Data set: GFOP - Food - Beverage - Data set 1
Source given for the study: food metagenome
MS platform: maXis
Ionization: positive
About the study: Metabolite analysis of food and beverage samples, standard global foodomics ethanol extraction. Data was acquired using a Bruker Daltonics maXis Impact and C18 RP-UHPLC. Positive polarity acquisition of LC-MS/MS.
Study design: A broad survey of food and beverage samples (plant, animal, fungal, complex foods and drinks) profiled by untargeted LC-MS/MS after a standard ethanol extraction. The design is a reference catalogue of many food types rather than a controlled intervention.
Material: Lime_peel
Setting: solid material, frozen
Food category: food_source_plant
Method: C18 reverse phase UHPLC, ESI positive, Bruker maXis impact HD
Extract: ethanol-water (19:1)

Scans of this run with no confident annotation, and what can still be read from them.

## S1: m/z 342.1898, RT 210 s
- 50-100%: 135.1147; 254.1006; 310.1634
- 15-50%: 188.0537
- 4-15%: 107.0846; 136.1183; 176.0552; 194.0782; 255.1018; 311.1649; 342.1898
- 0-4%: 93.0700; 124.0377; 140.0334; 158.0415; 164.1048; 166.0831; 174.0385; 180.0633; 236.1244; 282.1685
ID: Tentative composition C17H28NO6+.
Peak formulas, by exact mass: 107.0846 C8H11+; 135.1147 C10H15+; 176.0552 C6H10NO5+; 188.0537 C7H10NO5+; 194.0782 C10H12NO3+; 254.1006 C12H16NO5+ loss of C5H12O; 310.1634 C16H24NO5+ loss of CH4O; 342.1898 C17H28NO6+ precursor

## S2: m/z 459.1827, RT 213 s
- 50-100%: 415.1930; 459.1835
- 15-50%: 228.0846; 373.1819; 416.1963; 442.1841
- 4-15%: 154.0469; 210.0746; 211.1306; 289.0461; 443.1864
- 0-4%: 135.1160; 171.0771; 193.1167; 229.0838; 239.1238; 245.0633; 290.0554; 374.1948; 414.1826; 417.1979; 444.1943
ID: Likely formula C19H32O11 ([M+Na]+, ion C19H32NaO11+).
Peak formulas, by exact mass: 193.1167 C10H18NaO2+; 211.1306 C12H19O3+; 289.0461 C9H14NaO9+; 415.1930 C18H32NaO9+ loss of CO2; 459.1835 C19H32NaO11+ precursor

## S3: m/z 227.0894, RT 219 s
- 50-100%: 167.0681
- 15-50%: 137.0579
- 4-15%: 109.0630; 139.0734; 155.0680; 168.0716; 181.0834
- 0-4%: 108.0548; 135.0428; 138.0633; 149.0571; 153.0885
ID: Likely formula C11H14O5 ([M+H]+, ion C11H15O5+).
Peak formulas, by exact mass: 109.0630 C7H9O+; 137.0579 C8H9O2+ loss of C3H6O3; 139.0734 C8H11O2+ loss of C3H4O3; 155.0680 C8H11O3+ loss of C3H4O2; 167.0681 C9H11O3+ loss of C2H4O2; 181.0834 C10H13O3+ loss of CH2O2

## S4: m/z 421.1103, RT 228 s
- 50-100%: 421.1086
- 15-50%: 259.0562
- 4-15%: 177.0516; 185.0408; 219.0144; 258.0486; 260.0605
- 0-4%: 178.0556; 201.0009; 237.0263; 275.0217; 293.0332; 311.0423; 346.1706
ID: Likely formula C18H22O10 ([M+Na]+, ion C18H22NaO10+). Likely class: Organooxygen compounds.
Possible structures for C18H22O10 [M+Na]+ (probability): Cnidioside B, COc1c(OC2OC(CO)C(O)C(O)C2O)c(CCC(=O)O)cc2ccoc12: 0.20; Picraquassioside A, COc1c(CCC(=O)O)c(OC2OC(CO)C(O)C(O)C2O)cc2occc12: 0.05; other: 0.75
Peak formulas, by exact mass: 201.0009 C7H5O7+; 421.1086 C18H22NaO10+ precursor

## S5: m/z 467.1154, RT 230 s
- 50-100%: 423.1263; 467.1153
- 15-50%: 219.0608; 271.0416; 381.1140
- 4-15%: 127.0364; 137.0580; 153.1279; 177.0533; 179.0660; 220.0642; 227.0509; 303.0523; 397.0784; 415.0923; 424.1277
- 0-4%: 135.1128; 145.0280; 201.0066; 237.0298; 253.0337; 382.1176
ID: Likely formula C19H24O12 ([M+Na]+, ion C19H24NaO12+). Likely class: Organooxygen compounds.
Peak formulas, by exact mass: 137.0580 C8H9O2+; 145.0280 C9H5O2+; 177.0533 C10H9O3+; 253.0337 C11H9O7+; 303.0523 C8H15O12+; 467.1153 C19H24NaO12+ precursor

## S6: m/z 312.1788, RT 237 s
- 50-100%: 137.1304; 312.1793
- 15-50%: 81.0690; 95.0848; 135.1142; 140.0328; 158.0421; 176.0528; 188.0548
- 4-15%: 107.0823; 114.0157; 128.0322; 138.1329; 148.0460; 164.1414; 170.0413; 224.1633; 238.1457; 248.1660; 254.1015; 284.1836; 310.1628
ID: Likely formula C16H25NO5 ([M+H]+, ion C16H26NO5+).
Peak formulas, by exact mass: 81.0690 C6H9+; 95.0848 C7H11+; 114.0157 C4H4NO3+; 128.0322 C5H6NO3+; 135.1142 C10H15+; 137.1304 C10H17+; 140.0328 C6H6NO3+; 158.0421 C6H8NO4+; 164.1414 C11H18N+; 170.0413 C7H8NO4+; 176.0528 C6H10NO5+; 188.0548 C7H10NO5+; 224.1633 C13H22NO2+ loss of C3H4O3; 254.1015 C12H16NO5+ loss of C4H10; 284.1836 C15H26NO4+ loss of CO; 312.1793 C16H26NO5+ precursor

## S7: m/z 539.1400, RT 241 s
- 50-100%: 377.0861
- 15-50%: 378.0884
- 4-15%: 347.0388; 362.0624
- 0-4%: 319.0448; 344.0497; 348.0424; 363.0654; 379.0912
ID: Likely formula C24H26O14 ([M+H]+, ion C24H27O14+).

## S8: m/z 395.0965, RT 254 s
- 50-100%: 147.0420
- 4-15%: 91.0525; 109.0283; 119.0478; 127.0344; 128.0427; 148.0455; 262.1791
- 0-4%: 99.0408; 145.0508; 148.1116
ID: Tentative composition C18H19O10+.
Peak formulas, by exact mass: 91.0525 C7H7+; 109.0283 C6H5O2+; 119.0478 C8H7O+; 147.0420 C9H7O2+

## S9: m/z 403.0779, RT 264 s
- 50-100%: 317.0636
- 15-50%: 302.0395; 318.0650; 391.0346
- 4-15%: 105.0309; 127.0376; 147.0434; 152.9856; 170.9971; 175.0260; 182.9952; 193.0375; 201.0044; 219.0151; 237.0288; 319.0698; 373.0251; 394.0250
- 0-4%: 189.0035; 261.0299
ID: Reads as metal adduct ion.

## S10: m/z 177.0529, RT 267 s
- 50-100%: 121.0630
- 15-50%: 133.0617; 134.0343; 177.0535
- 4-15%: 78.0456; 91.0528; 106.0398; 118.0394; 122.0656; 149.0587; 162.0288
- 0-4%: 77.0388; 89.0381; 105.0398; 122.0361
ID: Likely herniarin, COc1ccc2ccc(=O)oc2c1 or a close isomer (C10H8O3, [M+H]+). Likely class: Coumarins and derivatives.
Possible structures for C10H8O3 [M+H]+ (probability): herniarin, COc1ccc2ccc(=O)oc2c1: 0.21; 6-methoxycoumarin, COc1ccc2oc(=O)ccc2c1: 0.07; 6-methoxy-3-methylidene-2-benzofuran-1-one, C=C1OC(=O)c2cc(OC)ccc21: 0.05; other: 0.67
Peak formulas, by exact mass: 91.0528 C7H7+ loss of C3H2O3; 121.0630 C8H9O+ loss of C2O2; 133.0617 C9H9O+ loss of CO2; 149.0587 C9H9O2+ loss of CO; 177.0535 C10H9O3+ precursor

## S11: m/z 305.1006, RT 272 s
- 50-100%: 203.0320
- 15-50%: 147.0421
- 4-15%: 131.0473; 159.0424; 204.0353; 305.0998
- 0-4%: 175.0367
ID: [M+H]+ of C16H16O6, probably Oxypeucedanin, CC(C)(O)C(O)COc1c2ccoc2cc2oc(=O)ccc12. Likely class: Coumarins and derivatives.
Possible structures for C16H16O6 [M+H]+ (probability): Oxypeucedanin, CC(C)(O)C(O)COc1c2ccoc2cc2oc(=O)ccc12: 0.81; other: 0.19
Peak formulas, by exact mass: 131.0473 C9H7O+; 147.0421 C9H7O2+; 159.0424 C10H7O2+; 203.0320 C11H7O4+; 305.0998 C16H17O6+ precursor

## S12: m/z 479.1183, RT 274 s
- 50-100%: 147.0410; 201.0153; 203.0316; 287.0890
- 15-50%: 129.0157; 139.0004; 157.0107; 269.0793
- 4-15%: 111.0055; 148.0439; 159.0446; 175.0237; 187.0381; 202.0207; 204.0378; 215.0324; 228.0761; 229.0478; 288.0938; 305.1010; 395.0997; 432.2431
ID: Tentative composition C22H23O12+. A better scan would help confirm this.
Peak formulas, by exact mass: 111.0055 C5H3O3+; 129.0157 C5H5O4+; 147.0410 C9H7O2+; 157.0107 C6H5O5+; 175.0237 C6H7O6+; 187.0381 C11H7O3+; 203.0316 C11H7O4+; 215.0324 C12H7O4+; 229.0478 C13H9O4+; 269.0793 C16H13O4+; 287.0890 C16H15O5+

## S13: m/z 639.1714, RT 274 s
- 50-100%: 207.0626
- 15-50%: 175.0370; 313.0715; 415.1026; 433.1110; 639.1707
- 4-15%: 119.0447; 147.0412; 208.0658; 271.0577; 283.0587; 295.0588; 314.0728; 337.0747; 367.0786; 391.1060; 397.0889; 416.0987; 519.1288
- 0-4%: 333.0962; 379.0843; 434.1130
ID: Tentatively COc1cc(C=CC(=O)OC2C(c3c(O)cc4oc(-c5ccc(O)cc5)cc(=O)c4c3O)OC(CO)C(O)C2O)cc(OC)c1O or a related isomer (C32H30O14, [M+H]+). Likely class: Flavonoids.
Possible structures for C32H30O14 [M+H]+ (probability): COc1cc(C=CC(=O)OC2C(c3c(O)cc4oc(-c5ccc(O)cc5)cc(=O)c4c3O)OC(CO)C(O)C2O)cc(OC)c1O: 0.35; COc1cc(C=CC(=O)Oc2cc3oc(-c4ccc(O)cc4)cc(=O)c3c(O)c2C2OC(CO)C(O)C(O)C2O)cc(OC)c1O: 0.04; COc1cc(C=CC(=O)OCC2OC(c3c(O)cc4oc(-c5ccc(O)cc5)cc(=O)c4c3O)C(O)C(O)C2O)cc(OC)c1O (in silico): 0.03; other: 0.58
Peak formulas, by exact mass: 147.0412 C9H7O2+; 175.0370 C10H7O3+; 207.0626 C11H11O4+; 271.0577 C15H11O5+; 283.0587 C16H11O5+; 295.0588 C17H11O5+; 313.0715 C10H17O11+; 337.0747 C12H17O11+; 433.1110 C21H21O10+; 639.1707 C32H31O14+ precursor

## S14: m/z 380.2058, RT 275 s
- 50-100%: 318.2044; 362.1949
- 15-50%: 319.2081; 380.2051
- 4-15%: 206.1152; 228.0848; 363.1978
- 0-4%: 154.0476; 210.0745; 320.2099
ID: Tentative composition C20H30NO6+.
Peak formulas, by exact mass: 206.1152 C12H16NO2+; 228.0848 C10H14NO5+; 318.2044 C19H28NO3+ loss of CH2O3; 362.1949 C20H28NO5+ loss of H2O; 380.2051 C20H30NO6+ precursor

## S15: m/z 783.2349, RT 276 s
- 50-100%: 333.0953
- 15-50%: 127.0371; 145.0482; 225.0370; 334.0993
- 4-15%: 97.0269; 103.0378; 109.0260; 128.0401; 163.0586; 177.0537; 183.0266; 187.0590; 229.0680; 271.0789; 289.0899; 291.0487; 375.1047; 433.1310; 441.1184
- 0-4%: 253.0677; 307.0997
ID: Tentative composition C35H43O20+.
Peak formulas, by exact mass: 97.0269 C5H5O2+; 103.0378 C4H7O3+; 109.0260 C6H5O2+; 127.0371 C6H7O3+; 145.0482 C6H9O4+; 163.0586 C6H11O5+; 177.0537 C10H9O3+; 183.0266 C8H7O5+; 187.0590 C8H11O5+; 225.0370 C10H9O6+; 229.0680 C10H13O6+; 271.0789 C12H15O7+; 289.0899 C12H17O8+; 291.0487 C14H11O7+; 433.1310 C18H25O12+; 441.1184 C16H25O14+

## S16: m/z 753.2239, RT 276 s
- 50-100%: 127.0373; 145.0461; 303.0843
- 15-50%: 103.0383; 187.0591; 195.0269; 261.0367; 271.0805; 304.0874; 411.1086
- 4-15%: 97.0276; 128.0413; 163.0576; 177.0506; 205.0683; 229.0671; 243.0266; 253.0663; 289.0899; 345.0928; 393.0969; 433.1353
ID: Likely formula C34H40O19 ([M+H]+, ion C34H41O19+). Likely class: Flavonoids.
Peak formulas, by exact mass: 97.0276 C5H5O2+; 103.0383 C4H7O3+; 127.0373 C6H7O3+; 145.0461 C6H9O4+; 163.0576 C6H11O5+; 177.0506 C10H9O3+; 187.0591 C8H11O5+; 195.0269 C9H7O5+; 205.0683 C8H13O6+; 229.0671 C10H13O6+; 243.0266 C13H7O5+; 253.0663 C12H13O6+; 261.0367 C13H9O6+; 271.0805 C12H15O7+; 289.0899 C12H17O8+; 303.0843 C16H15O6+; 345.0928 C18H17O7+; 393.0969 C15H21O12+

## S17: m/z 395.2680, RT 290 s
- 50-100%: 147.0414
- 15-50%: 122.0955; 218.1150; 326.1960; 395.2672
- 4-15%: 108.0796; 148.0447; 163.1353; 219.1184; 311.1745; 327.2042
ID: Tentative composition C25H35N2O2+. A better scan would help confirm this.
Peak formulas, by exact mass: 108.0796 C7H10N+; 122.0955 C8H12N+; 147.0414 C9H7O2+; 218.1150 C13H16NO2+; 311.1745 C19H23N2O2+ loss of C6H12; 327.2042 C20H27N2O2+ loss of C5H8; 395.2672 C25H35N2O2+ precursor

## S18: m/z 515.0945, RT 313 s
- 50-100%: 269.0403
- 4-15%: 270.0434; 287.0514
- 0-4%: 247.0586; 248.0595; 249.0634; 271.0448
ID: [2M+Na]+ of C13H10O5, probably Isopimpinellin, COc1c2ccoc2c(OC)c2oc(=O)ccc12. Another ion of the same compound would help confirm this.

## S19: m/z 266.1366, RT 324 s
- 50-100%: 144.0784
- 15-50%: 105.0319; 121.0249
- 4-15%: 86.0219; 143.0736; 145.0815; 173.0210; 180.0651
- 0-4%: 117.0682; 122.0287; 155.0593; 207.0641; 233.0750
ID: Tentative composition C14H20NO4+.
Peak formulas, by exact mass: 86.0219 C3H4NO2+; 105.0319 C7H5O+; 144.0784 C10H10N+; 180.0651 C9H10NO3+ loss of C5H10O

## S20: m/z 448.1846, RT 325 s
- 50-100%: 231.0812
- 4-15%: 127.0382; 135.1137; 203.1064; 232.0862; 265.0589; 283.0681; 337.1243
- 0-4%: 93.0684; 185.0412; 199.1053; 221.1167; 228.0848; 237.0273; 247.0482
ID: Tentative composition C25H26N3O5+. A better scan would help confirm this.
Peak formulas, by exact mass: 127.0382 C6H7O3+; 135.1137 C10H15+; 203.1064 C13H15O2+; 265.0589 C15H9N2O3+; 283.0681 C15H11N2O4+

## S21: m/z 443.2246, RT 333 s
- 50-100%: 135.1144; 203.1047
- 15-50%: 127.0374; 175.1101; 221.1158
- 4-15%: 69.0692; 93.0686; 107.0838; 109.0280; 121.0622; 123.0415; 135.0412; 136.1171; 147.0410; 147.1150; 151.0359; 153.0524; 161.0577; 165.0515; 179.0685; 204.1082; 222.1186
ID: Tentative composition C22H35O9+.
Peak formulas, by exact mass: 69.0692 C5H9+; 93.0686 C7H9+; 107.0838 C8H11+; 109.0280 C6H5O2+; 121.0622 C8H9O+; 123.0415 C7H7O2+; 127.0374 C6H7O3+; 135.0412 C8H7O2+; 135.1144 C10H15+; 147.0410 C9H7O2+; 147.1150 C11H15+; 151.0359 C8H7O3+; 153.0524 C8H9O3+; 161.0577 C10H9O2+; 165.0515 C9H9O3+; 175.1101 C12H15O+; 179.0685 C10H11O3+; 203.1047 C13H15O2+; 221.1158 C13H17O3+

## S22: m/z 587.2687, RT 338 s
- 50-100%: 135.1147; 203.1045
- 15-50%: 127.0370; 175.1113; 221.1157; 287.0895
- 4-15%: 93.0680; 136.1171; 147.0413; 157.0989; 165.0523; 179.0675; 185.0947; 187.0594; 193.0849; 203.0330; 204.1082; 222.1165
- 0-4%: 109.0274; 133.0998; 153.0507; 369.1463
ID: Tentative composition C28H43O13+.
Peak formulas, by exact mass: 93.0680 C7H9+; 127.0370 C6H7O3+; 135.1147 C10H15+; 147.0413 C9H7O2+; 157.0989 C12H13+; 165.0523 C9H9O3+; 175.1113 C12H15O+; 179.0675 C10H11O3+; 185.0947 C13H13O+; 187.0594 C8H11O5+; 193.0849 C11H13O3+; 203.0330 C11H7O4+; 203.1045 C13H15O2+; 221.1157 C13H17O3+; 287.0895 C16H15O5+
